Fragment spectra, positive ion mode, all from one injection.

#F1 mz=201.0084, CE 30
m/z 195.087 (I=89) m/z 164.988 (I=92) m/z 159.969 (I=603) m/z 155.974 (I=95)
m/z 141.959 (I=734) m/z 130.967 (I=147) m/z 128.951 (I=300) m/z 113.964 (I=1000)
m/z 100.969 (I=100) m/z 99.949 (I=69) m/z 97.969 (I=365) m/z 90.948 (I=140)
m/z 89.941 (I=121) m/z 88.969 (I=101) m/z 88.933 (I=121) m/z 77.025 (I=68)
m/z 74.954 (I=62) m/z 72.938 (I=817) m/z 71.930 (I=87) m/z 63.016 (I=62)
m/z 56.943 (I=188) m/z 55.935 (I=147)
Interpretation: Likely inorganic or metal-containing ion. Retention time: 17.2 min.

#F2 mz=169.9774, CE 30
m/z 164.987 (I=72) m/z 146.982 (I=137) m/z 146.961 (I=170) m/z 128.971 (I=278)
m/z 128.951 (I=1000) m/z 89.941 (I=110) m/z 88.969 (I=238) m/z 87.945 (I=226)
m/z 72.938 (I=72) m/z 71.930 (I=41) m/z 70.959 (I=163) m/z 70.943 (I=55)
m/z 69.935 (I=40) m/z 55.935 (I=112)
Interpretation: Likely inorganic or metal-containing ion. Retention time: 17.2 min.

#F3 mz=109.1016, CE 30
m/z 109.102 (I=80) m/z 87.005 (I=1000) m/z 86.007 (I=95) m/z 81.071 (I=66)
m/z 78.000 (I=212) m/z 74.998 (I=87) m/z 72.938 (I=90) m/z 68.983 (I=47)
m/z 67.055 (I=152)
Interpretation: Ion formula probably C8H13+. The call may need more than this one scan. Much of the strong signal is not assigned to this ion. Retention time: 17.2 min.

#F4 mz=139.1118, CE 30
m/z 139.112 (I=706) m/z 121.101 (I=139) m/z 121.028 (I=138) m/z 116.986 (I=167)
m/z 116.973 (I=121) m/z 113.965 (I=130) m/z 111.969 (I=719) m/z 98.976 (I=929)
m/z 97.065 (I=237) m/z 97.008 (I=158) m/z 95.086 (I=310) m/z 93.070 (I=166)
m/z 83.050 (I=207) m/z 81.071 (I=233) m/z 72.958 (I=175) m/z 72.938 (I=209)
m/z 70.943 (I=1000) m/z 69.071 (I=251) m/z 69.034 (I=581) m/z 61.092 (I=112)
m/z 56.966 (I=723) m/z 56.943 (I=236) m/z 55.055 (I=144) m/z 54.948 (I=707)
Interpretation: Composition C9H15O+; not identified further. Much of the strong signal is not assigned to this ion. Retention time: 17.2 min.

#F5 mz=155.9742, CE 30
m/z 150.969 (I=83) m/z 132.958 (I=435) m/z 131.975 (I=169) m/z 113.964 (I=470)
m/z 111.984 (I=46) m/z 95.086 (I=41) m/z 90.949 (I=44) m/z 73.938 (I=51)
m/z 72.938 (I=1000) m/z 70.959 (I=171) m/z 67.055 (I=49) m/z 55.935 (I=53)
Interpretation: Likely inorganic or metal-containing ion. Retention time: 17.2 min.

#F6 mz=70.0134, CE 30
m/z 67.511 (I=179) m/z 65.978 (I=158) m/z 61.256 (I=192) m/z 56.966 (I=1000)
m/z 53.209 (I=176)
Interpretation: Likely inorganic or metal-containing ion. This scan alone may not settle the call. Retention time: 17.2 min.

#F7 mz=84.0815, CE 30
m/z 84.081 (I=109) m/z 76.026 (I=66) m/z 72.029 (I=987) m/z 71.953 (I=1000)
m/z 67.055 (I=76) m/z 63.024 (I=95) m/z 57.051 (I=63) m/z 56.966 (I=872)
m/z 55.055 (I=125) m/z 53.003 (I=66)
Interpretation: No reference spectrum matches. Formula: undetermined. By mass alone: 67.055 C5H7+, 55.055 C4H7+. Retention time: 17.3 min.

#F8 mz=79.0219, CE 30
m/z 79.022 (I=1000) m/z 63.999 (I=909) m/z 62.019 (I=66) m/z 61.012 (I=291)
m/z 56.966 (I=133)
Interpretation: Ion formula probably C2H7OS+. Retention time: 17.3 min.
Candidates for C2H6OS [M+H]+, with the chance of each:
Dimethyl sulfoxide, C[S+](C)[O-] 41%
2-Mercaptoethanol, OCCS 4%
something else 55%
Annotated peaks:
79.022: C2H7OS+ (precursor)
61.012: C2H5S+

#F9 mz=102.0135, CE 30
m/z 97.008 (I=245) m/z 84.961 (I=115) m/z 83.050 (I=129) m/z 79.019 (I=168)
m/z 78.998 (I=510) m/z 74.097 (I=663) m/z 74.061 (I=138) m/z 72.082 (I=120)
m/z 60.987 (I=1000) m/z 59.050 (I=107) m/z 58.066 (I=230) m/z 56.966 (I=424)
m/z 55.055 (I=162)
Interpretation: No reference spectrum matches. Formula: undetermined. Retention time: 17.3 min.

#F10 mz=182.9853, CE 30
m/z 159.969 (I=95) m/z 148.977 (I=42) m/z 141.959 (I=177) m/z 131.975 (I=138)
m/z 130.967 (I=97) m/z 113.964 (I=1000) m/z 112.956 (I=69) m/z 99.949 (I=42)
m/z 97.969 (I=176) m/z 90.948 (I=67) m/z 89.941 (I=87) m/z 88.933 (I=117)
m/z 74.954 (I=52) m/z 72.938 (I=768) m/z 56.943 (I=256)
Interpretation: Likely inorganic or metal-containing ion. Retention time: 17.3 min.

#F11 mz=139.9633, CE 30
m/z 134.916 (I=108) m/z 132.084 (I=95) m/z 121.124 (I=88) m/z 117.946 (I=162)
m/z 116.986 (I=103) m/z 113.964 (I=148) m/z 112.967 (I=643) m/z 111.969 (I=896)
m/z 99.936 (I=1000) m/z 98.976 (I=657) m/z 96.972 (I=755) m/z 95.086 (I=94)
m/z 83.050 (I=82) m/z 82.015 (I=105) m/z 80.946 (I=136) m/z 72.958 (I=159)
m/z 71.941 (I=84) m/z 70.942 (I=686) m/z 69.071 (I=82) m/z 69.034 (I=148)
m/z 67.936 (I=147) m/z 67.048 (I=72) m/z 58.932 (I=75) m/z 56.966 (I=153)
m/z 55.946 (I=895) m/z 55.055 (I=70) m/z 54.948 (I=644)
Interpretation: Likely inorganic or metal-containing ion. Retention time: 17.4 min.

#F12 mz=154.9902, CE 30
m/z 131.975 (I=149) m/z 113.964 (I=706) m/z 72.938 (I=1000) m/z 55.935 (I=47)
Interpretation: Likely inorganic or metal-containing ion. Retention time: 17.4 min.

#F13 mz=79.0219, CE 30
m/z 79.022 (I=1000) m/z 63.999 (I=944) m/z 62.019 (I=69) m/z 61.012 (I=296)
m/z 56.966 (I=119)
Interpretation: Ion formula probably C2H7OS+. Retention time: 17.4 min.
Candidates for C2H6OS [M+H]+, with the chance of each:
Dimethyl sulfoxide, C[S+](C)[O-] 41%
2-Mercaptoethanol, OCCS 4%
something else 55%
Annotated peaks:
79.022: C2H7OS+ (precursor)
61.012: C2H5S+

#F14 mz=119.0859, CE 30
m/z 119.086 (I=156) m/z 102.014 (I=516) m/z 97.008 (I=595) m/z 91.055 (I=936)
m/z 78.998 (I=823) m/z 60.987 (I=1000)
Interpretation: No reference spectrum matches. Formula: undetermined. Mass differences fit C2H4 to 91.055. By mass alone: 91.055 C7H7+. Retention time: 17.4 min.

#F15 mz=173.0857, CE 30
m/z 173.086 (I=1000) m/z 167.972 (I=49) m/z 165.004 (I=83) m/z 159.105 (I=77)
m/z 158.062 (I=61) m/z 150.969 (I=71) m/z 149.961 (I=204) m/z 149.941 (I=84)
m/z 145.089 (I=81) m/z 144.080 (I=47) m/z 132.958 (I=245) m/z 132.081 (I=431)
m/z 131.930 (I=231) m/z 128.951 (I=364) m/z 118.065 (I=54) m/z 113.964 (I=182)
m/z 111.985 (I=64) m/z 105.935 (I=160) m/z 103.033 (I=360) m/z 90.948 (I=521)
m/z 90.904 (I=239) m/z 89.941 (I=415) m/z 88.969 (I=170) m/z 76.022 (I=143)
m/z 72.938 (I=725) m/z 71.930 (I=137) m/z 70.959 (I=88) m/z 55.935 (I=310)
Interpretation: Ion formula probably C6H13N4S+. The call may need more than this one scan. Much of the strong signal is not assigned to this ion. The spectrum may be mixed. Retention time: 17.4 min.

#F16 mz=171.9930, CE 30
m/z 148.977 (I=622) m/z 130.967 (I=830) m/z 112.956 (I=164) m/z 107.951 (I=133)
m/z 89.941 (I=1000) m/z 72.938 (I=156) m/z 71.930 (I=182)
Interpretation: Likely inorganic or metal-containing ion. Retention time: 17.5 min.

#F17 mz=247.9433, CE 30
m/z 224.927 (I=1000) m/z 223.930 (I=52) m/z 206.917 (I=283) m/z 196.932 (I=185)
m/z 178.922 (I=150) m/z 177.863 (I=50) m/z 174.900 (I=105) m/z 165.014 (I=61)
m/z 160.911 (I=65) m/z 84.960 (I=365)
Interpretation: Likely inorganic or metal-containing ion. Retention time: 17.5 min.

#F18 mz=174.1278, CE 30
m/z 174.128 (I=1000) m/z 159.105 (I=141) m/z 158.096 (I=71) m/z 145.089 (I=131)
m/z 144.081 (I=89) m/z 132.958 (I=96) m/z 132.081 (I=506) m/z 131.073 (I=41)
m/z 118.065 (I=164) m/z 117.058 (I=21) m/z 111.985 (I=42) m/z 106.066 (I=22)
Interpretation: Likely 2,2,4-Trimethyl-1,2-dihydroquinoline, CC1=CC(C)(C)Nc2ccccc21 (C12H15N, [M+H]+). Likely class: Quinolines and derivatives. Retention time: 17.5 min.
Candidates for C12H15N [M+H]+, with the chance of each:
2,2,4-Trimethyl-1,2-dihydroquinoline, CC1=CC(C)(C)Nc2ccccc21 86%
something else 14%
Annotated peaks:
174.128: C12H16N+ (precursor)
159.105: C11H13N+•
158.096: C11H12N+
145.089: C10H11N+•
144.081: C10H10N+
132.081: C9H10N+
118.065: C8H8N+
106.066: C7H8N+

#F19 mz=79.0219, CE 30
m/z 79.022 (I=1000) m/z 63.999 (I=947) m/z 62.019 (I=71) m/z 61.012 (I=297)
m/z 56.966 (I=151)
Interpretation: Ion formula probably C2H7OS+. Retention time: 17.5 min.
Candidates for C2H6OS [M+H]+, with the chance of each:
Dimethyl sulfoxide, C[S+](C)[O-] 41%
2-Mercaptoethanol, OCCS 4%
something else 55%
Annotated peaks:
79.022: C2H7OS+ (precursor)
61.012: C2H5S+

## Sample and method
Organism: Homo sapiens
Acquired on: Thermo Q Exactive Orbitrap
Time: 24 h
Material: cultured cells
Method: positive mode, reversed phase
Strain: T24 bladder cancer cell line
Run details: sample source: T24 cells; chromatography: Reversed phase; Acquity UPLC HSS T3 (150 x 2.1mm,1.8um)
Project: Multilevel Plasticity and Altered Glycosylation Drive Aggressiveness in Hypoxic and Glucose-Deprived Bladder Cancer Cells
